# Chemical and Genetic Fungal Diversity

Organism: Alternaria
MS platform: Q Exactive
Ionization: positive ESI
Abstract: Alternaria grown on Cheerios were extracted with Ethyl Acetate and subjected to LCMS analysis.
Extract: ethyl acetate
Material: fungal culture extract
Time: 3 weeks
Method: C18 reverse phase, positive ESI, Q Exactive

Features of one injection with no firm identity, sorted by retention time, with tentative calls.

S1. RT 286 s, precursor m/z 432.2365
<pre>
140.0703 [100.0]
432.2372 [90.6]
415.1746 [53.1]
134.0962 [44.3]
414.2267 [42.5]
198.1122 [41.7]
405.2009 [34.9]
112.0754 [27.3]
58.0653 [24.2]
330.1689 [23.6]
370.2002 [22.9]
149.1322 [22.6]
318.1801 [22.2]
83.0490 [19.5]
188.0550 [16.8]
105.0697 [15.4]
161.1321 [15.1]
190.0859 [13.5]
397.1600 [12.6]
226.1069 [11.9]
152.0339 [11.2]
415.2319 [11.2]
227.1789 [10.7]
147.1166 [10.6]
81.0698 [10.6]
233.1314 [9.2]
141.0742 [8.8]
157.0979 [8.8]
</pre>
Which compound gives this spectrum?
Best ion formula, uncertain: C24H34NO6+. Confidence 0.84.
Annotated peaks: 58.0653: C3H8N+; 81.0698: C6H9+; 83.0490: C5H7O+; 105.0697: C8H9+; 112.0754: C6H10NO+; 134.0962: C9H12N+; 140.0703: C7H10NO2+; 149.1322: C11H17+; 152.0339: C7H6NO3+; 161.1321: C12H17+; 188.0550: C7H10NO5+; 190.0859: C11H12NO2+; 198.1122: C10H16NO3+; 226.1069: C11H16NO4+; 227.1789: C17H23+; 233.1314: C18H17+; 330.1689: C19H24NO4+; 370.2002: C22H28NO4+; 414.2267: C24H32NO5+; 432.2372: precursor

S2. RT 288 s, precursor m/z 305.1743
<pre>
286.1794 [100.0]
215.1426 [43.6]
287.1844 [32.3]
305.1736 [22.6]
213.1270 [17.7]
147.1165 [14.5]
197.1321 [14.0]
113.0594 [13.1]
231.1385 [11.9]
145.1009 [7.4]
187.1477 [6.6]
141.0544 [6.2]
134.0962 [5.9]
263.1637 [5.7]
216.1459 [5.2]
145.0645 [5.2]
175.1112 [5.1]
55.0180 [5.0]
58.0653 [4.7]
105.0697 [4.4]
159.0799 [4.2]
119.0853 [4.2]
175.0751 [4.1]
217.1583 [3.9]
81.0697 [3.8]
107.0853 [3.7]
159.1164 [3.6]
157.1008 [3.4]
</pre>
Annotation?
Best ion formula, uncertain: C18H25O4+.

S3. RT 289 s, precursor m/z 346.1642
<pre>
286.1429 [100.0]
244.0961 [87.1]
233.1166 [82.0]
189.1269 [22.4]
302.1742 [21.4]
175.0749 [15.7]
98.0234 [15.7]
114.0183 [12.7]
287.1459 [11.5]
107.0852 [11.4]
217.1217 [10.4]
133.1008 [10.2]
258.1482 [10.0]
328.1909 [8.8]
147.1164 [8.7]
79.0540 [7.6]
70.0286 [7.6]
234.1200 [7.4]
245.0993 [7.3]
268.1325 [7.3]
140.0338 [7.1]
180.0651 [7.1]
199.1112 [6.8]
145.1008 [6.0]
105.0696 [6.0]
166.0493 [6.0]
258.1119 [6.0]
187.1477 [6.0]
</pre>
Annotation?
C19H24NO5+; most likely C19H23NO5 as [M+H]+. No structure assigned. Confidence 0.81.
Annotated peaks: 70.0286: C3H4NO+; 79.0540: C6H7+; 98.0234: C4H4NO2+; 105.0696: C8H9+; 107.0852: C8H11+; 114.0183: C4H4NO3+; 140.0338: C6H6NO3+; 145.1008: C11H13+; 166.0493: C8H8NO3+; 175.0749: C11H11O2+; 180.0651: C9H10NO3+; 187.1477: C14H19+; 189.1269: C13H17O+; 199.1112: C14H15O+; 217.1217: C14H17O2+; 233.1166: C14H17O3+; 244.0961: C14H14NO3+; 258.1119: C15H16NO3+; 258.1482: C16H20NO2+; 268.1325: C17H18NO2+; 286.1429: C17H20NO3+; 302.1742: C18H24NO3+

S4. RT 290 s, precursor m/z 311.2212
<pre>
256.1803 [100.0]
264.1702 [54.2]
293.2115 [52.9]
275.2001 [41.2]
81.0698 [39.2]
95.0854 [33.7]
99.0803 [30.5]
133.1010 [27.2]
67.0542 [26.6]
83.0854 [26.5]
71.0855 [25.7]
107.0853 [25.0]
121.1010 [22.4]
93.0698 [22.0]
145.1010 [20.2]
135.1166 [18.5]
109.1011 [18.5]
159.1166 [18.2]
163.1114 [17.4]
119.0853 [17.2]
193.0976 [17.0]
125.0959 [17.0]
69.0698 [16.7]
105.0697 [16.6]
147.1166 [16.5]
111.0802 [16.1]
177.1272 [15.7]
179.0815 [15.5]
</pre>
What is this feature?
Composition C18H31O4+; not identified further. Confidence 1.00.
Annotated peaks: 67.0542: C5H7+; 69.0698: C5H9+; 71.0855: C5H11+; 81.0698: C6H9+; 83.0854: C6H11+; 93.0698: C7H9+; 95.0854: C7H11+; 99.0803: C6H11O+; 105.0697: C8H9+; 107.0853: C8H11+; 109.1011: C8H13+; 111.0802: C7H11O+; 119.0853: C9H11+; 125.0959: C8H13O+; 135.1166: C10H15+; 145.1010: C11H13+; 159.1166: C12H15+; 163.1114: C11H15O+; 177.1272: C12H17O+; 275.2001: C18H27O2+; 293.2115: C18H29O3+
Possible structures for C18H30O4 [M+H]+ (probability): 12-[(Z)-1-hydroxyhex-3-enoxy]dodeca-9,11-dienoic acid, CCC=CCC(O)OC=CC=CCCCCCCCC(=O)O: 0.05; something else: 0.95

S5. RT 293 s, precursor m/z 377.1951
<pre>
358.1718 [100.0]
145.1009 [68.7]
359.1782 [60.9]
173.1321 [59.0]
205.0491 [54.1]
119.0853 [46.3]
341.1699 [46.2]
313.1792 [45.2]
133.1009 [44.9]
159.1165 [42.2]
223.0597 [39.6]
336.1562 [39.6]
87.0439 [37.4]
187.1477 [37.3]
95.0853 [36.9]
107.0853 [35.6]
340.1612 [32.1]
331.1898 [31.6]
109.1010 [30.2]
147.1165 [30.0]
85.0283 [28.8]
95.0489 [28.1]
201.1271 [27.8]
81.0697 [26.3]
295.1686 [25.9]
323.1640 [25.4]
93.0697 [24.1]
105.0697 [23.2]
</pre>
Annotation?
Best ion formula, uncertain: C21H29O6+. Confidence 0.67.
Annotated peaks: 81.0697: C6H9+; 85.0283: C4H5O2+; 87.0439: C4H7O2+; 93.0697: C7H9+; 95.0489: C6H7O+; 95.0853: C7H11+; 105.0697: C8H9+; 107.0853: C8H11+; 109.1010: C8H13+; 119.0853: C9H11+; 145.1009: C11H13+; 159.1165: C12H15+; 173.1321: C13H17+; 187.1477: C14H19+; 201.1271: C14H17O+; 205.0491: C11H9O4+; 223.0597: C11H11O5+; 295.1686: C20H23O2+; 313.1792: C20H25O3+; 323.1640: C21H23O3+; 331.1898: C20H27O4+; 336.1562: C18H24O6+•

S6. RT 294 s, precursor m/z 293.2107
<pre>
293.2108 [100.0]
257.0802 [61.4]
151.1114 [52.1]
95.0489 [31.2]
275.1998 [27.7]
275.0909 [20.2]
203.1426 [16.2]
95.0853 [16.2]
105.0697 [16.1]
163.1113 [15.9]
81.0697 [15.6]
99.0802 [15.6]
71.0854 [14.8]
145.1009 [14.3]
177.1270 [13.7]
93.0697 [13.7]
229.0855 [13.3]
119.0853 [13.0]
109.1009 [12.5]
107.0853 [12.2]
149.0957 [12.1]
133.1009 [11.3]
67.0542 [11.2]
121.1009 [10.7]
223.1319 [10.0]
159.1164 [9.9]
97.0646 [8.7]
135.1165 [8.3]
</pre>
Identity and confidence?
Composition C18H29O3+; not identified further. Confidence 1.00.
Annotated peaks: 67.0542: C5H7+; 71.0854: C5H11+; 81.0697: C6H9+; 93.0697: C7H9+; 95.0489: C6H7O+; 95.0853: C7H11+; 97.0646: C6H9O+; 99.0802: C6H11O+; 105.0697: C8H9+; 107.0853: C8H11+; 109.1009: C8H13+; 119.0853: C9H11+; 135.1165: C10H15+; 145.1009: C11H13+; 149.0957: C10H13O+; 151.1114: C10H15O+; 159.1164: C12H15+; 163.1113: C11H15O+; 177.1270: C12H17O+; 203.1426: C14H19O+; 223.1319: C13H19O3+; 275.1998: C18H27O2+; 293.2108: precursor

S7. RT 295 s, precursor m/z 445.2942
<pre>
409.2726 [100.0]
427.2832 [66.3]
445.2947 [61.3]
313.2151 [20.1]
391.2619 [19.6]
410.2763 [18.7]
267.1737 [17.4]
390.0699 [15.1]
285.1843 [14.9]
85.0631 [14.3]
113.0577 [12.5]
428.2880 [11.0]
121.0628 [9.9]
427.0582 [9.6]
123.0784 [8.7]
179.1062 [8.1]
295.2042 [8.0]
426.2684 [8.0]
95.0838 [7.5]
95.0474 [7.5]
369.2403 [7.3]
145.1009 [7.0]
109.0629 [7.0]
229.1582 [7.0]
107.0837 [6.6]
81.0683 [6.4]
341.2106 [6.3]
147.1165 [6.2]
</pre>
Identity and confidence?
C27H41O5+; most likely C27H40O5 as [M+H]+. No structure assigned. Confidence 0.88.
Annotated peaks: 145.1009: C11H13+; 179.1062: C11H15O2+; 229.1582: C16H21O+; 267.1737: C19H23O+; 285.1843: C19H25O2+; 295.2042: C21H27O+; 313.2151: C21H29O2+; 341.2106: C22H29O3+; 391.2619: C27H35O2+; 409.2726: C27H37O3+; 427.2832: C27H39O4+; 445.2947: precursor

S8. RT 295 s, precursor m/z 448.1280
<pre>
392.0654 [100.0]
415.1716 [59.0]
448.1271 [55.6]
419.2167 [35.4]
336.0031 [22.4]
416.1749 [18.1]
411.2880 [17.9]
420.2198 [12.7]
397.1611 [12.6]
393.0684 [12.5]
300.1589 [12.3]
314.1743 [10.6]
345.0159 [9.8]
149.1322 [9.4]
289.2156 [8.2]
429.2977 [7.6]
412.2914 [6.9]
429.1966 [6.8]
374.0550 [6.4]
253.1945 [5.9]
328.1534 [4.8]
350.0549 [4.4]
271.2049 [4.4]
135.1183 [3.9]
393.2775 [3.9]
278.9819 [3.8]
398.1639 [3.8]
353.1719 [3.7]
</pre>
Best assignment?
Neutral losses: C4H8 to 392.0654. Fragments with one fitting formula: 149.1322 C11H17+.

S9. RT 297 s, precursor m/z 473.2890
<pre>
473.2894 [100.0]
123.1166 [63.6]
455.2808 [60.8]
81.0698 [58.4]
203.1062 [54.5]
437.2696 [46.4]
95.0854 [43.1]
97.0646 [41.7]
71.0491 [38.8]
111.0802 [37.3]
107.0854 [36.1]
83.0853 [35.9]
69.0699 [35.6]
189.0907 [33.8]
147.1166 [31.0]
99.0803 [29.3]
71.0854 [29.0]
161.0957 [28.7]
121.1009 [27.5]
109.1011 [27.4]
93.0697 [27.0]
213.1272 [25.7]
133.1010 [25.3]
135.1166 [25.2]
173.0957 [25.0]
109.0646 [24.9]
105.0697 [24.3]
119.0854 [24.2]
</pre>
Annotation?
Best ion formula, uncertain: C28H41O6+. Confidence 0.81.
Annotated peaks: 69.0699: C5H9+; 71.0491: C4H7O+; 71.0854: C5H11+; 81.0698: C6H9+; 83.0853: C6H11+; 93.0697: C7H9+; 95.0854: C7H11+; 97.0646: C6H9O+; 99.0803: C6H11O+; 105.0697: C8H9+; 107.0854: C8H11+; 109.0646: C7H9O+; 109.1011: C8H13+; 111.0802: C7H11O+; 119.0854: C9H11+; 123.1166: C9H15+; 135.1166: C10H15+; 161.0957: C11H13O+; 173.0957: C12H13O+; 189.0907: C12H13O2+; 203.1062: C13H15O2+; 213.1272: C15H17O+; 473.2894: precursor

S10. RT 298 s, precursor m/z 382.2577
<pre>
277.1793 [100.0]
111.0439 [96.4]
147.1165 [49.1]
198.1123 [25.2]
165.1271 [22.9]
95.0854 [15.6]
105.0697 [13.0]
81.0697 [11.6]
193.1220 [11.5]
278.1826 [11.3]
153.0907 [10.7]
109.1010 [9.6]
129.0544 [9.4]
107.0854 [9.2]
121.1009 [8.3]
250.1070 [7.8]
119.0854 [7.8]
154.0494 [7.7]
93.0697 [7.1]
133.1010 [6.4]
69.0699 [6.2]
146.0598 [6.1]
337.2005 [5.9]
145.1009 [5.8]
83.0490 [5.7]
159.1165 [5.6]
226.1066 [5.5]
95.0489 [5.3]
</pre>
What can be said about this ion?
Best ion formula, uncertain: C21H36NO5+. Confidence 0.82.
Annotated peaks: 69.0699: C5H9+; 81.0697: C6H9+; 83.0490: C5H7O+; 93.0697: C7H9+; 95.0489: C6H7O+; 95.0854: C7H11+; 105.0697: C8H9+; 107.0854: C8H11+; 109.1010: C8H13+; 111.0439: C6H7O2+; 119.0854: C9H11+; 129.0544: C6H9O3+; 145.1009: C11H13+; 153.0907: C9H13O2+; 154.0494: C7H8NO3+; 159.1165: C12H15+; 165.1271: C11H17O+; 193.1220: C12H17O2+; 198.1123: C10H16NO3+; 226.1066: C11H16NO4+; 277.1793: C17H25O3+; 337.2005: C19H29O5+

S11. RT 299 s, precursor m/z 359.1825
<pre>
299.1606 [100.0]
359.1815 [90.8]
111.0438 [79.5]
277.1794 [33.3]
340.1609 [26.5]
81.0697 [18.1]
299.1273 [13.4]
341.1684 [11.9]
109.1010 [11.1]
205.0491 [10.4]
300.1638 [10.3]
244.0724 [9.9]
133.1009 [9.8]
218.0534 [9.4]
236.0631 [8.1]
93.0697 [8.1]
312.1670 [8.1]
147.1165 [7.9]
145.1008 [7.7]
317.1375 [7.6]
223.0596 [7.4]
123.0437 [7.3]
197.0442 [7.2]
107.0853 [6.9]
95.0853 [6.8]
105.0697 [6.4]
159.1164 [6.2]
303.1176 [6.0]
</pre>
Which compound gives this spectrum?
C19H28NaO5+; most likely C19H28O5 as [M+Na]+. No structure assigned. A better scan would help confirm this. Confidence 0.85.
Annotated peaks: 81.0697: C6H9+; 93.0697: C7H9+; 95.0853: C7H11+; 105.0697: C8H9+; 107.0853: C8H11+; 109.1010: C8H13+; 111.0438: C6H7O2+; 123.0437: C7H7O2+; 145.1008: C11H13+; 159.1164: C12H15+; 197.0442: C9H9O5+; 205.0491: C11H9O4+; 223.0596: C11H11O5+; 277.1794: C17H25O3+; 299.1606: C17H24NaO3+; 359.1815: precursor
Possible structures for C19H28O5 [M+Na]+ (probability): C=C(C)C1CCC(C)C(=O)C1C(CCC=CC(=O)OC)OC(C)=O: 0.15; something else: 0.85

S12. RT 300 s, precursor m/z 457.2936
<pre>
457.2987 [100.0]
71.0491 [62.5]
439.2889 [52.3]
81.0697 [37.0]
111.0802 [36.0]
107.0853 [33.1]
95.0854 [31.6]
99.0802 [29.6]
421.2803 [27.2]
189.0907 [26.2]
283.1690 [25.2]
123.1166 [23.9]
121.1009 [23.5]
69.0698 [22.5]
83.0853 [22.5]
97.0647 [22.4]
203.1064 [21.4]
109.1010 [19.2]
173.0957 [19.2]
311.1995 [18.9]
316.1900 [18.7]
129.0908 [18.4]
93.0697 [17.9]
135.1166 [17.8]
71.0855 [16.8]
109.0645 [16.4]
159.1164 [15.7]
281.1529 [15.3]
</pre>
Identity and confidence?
Fragments with one fitting formula: 159.1164 C12H15+, 135.1166 C10H15+, 129.0908 C7H13O2+, 123.1166 C9H15+, 111.0802 C7H11O+, 109.1010 C8H13+, 109.0645 C7H9O+, 107.0853 C8H11+, 99.0802 C6H11O+, 97.0647 C6H9O+, 95.0854 C7H11+, 93.0697 C7H9+, 83.0853 C6H11+, 81.0697 C6H9+, 71.0855 C5H11+, 71.0491 C4H7O+, 69.0698 C5H9+.

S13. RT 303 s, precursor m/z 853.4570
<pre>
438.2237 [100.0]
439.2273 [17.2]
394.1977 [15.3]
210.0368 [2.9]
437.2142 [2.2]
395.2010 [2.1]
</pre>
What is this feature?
Best ion formula, uncertain: C48H66N2NaO10+. This ion alone may not settle the call. Confidence 0.78.
Annotated peaks: 394.1977: C22H29NNaO4+; 438.2237: C24H33NNaO5+

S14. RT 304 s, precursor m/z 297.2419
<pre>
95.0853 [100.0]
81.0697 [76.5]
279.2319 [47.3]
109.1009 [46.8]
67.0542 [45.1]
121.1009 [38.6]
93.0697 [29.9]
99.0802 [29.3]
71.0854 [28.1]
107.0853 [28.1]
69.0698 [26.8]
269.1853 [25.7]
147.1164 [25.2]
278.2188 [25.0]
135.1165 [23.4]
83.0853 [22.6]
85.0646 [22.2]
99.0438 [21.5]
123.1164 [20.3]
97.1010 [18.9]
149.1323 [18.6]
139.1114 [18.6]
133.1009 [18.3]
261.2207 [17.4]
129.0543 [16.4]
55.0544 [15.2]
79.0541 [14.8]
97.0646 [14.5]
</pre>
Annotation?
A weak lead: FA 18:1;O2, C18H34O4, [M+H-H2O]+. Confidence 0.54.
Annotated peaks: 55.0544: C4H7+; 67.0542: C5H7+; 69.0698: C5H9+; 71.0854: C5H11+; 79.0541: C6H7+; 81.0697: C6H9+; 83.0853: C6H11+; 85.0646: C5H9O+; 93.0697: C7H9+; 95.0853: C7H11+; 97.0646: C6H9O+; 97.1010: C7H13+; 99.0438: C5H7O2+; 99.0802: C6H11O+; 107.0853: C8H11+; 109.1009: C8H13+; 123.1164: C9H15+; 129.0543: C6H9O3+; 135.1165: C10H15+; 139.1114: C9H15O+; 149.1323: C11H17+; 261.2207: C18H29O+; 279.2319: C18H31O2+

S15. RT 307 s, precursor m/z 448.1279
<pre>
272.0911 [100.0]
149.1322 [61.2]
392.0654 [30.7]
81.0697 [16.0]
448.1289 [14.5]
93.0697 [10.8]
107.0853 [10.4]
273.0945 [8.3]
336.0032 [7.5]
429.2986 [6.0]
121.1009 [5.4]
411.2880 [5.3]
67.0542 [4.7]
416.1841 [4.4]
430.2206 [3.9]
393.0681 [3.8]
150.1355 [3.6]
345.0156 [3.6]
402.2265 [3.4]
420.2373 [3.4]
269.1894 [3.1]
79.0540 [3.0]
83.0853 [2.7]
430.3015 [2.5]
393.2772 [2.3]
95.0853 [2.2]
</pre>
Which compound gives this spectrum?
Tentative formulas, best first: C18H28NO8P2+ (score 0.62, explains 74%). Assuming C18H28NO8P2+: fragments: 392.0654 C14H20NO8P2+, 336.0032 C10H12NO8P2+, 272.0911 C15H14NO4+, 149.1322 C11H17+, 107.0853 C8H11+, 93.0697 C7H9+, 81.0697 C6H9+, 67.0542 C5H7+. Neutral losses: C4H8 to 392.0654.

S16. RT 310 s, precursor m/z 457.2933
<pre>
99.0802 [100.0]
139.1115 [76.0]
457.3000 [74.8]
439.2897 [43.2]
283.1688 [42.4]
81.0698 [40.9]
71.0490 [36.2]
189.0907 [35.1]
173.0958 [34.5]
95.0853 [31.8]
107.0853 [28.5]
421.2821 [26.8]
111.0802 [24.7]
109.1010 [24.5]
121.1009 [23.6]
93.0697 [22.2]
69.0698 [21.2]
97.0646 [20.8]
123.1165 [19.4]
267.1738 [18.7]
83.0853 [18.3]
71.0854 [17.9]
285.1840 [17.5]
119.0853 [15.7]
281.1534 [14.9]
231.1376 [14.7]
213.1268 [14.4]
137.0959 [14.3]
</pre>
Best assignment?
Fragments with one fitting formula: 139.1115 C9H15O+, 137.0959 C9H13O+, 123.1165 C9H15+, 119.0853 C9H11+, 111.0802 C7H11O+, 109.1010 C8H13+, 107.0853 C8H11+, 99.0802 C6H11O+, 97.0646 C6H9O+, 95.0853 C7H11+, 93.0697 C7H9+, 83.0853 C6H11+, 81.0698 C6H9+, 71.0854 C5H11+, 71.0490 C4H7O+, 69.0698 C5H9+.

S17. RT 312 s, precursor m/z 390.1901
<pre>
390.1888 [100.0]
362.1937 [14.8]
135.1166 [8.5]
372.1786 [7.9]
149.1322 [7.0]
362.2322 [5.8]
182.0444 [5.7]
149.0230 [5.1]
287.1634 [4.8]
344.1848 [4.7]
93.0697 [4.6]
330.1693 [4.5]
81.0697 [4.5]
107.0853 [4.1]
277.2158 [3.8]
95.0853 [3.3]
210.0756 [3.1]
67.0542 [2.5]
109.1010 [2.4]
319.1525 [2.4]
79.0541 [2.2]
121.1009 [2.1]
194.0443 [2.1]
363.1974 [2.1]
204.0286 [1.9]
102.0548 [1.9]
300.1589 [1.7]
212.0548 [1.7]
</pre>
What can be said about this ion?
C21H28NO6+; most likely C21H27NO6 as [M+H]+. No structure assigned. Confidence 0.84.
Annotated peaks: 67.0542: C5H7+; 79.0541: C6H7+; 81.0697: C6H9+; 93.0697: C7H9+; 95.0853: C7H11+; 102.0548: C4H8NO2+; 107.0853: C8H11+; 109.1010: C8H13+; 135.1166: C10H15+; 149.0230: C8H5O3+; 149.1322: C11H17+; 182.0444: C8H8NO4+; 194.0443: C9H8NO4+; 204.0286: C10H6NO4+; 210.0756: C10H12NO4+; 212.0548: C9H10NO5+; 287.1634: C18H23O3+; 300.1589: C18H22NO3+; 319.1525: C18H23O5+; 330.1693: C19H24NO4+; 344.1848: C20H26NO4+; 372.1786: C21H26NO5+; 390.1888: precursor
Possible structures for C21H27NO6 [M+H]+ (probability): COC(=O)C(CO)Nc1cc(C2C(C)C=CC3CCCCC32)oc(=O)c1C=O (in silico): 0.18; CC(O)C(NC1=C(C=C2CCCC3CCCCC23)C(=O)C(=O)C=C1O)C(=O)O: 0.12; something else: 0.70

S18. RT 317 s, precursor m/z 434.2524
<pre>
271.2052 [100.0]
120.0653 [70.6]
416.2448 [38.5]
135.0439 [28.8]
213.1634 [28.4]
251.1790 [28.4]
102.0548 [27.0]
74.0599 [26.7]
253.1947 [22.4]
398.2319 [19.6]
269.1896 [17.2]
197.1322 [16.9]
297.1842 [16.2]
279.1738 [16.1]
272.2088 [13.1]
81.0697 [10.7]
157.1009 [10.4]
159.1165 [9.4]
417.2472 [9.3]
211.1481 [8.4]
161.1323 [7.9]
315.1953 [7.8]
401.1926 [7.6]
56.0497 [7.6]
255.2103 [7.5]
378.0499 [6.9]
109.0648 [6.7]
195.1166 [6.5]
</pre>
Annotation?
C24H36NO6+; most likely C24H35NO6 as [M+H]+. No structure assigned. Confidence 0.89.
Annotated peaks: 56.0497: C3H6N+; 74.0599: C3H8NO+; 81.0697: C6H9+; 102.0548: C4H8NO2+; 109.0648: C7H9O+; 120.0653: C4H10NO3+; 135.0439: C8H7O2+; 157.1009: C12H13+; 159.1165: C12H15+; 161.1323: C12H17+; 195.1166: C15H15+; 197.1322: C15H17+; 211.1481: C16H19+; 213.1634: C16H21+; 251.1790: C19H23+; 253.1947: C19H25+; 255.2103: C19H27+; 269.1896: C19H25O+; 271.2052: C19H27O+; 297.1842: C20H25O2+; 315.1953: C20H27O3+; 398.2319: C24H32NO4+

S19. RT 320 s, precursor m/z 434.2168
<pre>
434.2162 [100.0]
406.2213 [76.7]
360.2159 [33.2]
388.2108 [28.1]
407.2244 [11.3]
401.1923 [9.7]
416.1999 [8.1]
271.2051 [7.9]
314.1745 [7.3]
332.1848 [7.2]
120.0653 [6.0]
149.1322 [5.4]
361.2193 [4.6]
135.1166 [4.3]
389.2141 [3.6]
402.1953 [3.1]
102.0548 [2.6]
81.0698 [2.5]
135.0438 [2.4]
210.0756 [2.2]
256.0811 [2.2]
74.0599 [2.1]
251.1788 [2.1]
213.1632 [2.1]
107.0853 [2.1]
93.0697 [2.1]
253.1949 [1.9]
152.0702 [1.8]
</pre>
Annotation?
C23H32NO7+; most likely C23H31NO7 as [M+H]+. No structure assigned. Confidence 0.76.
Annotated peaks: 120.0653: C4H10NO3+; 135.1166: C10H15+; 149.1322: C11H17+; 271.2051: C19H27O+; 314.1745: C19H24NO3+; 332.1848: C19H26NO4+; 360.2159: C21H30NO4+; 388.2108: C22H30NO5+; 406.2213: C22H32NO6+; 434.2162: precursor
